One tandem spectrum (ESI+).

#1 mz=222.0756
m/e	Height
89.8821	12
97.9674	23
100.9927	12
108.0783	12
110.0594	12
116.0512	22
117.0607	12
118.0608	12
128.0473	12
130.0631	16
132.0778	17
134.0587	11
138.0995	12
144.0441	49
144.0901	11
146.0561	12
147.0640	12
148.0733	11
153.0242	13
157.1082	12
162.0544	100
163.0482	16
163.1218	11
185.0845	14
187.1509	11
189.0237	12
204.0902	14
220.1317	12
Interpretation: Likely formula C11H11NO4 ([M+H]+, ion C11H12NO4+). Much of the strong signal is not assigned to this ion. Retention 211 s.

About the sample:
Listed for the study as a whole: Homo sapiens, Rattus norvegicus
Instrument: maXis
Preparation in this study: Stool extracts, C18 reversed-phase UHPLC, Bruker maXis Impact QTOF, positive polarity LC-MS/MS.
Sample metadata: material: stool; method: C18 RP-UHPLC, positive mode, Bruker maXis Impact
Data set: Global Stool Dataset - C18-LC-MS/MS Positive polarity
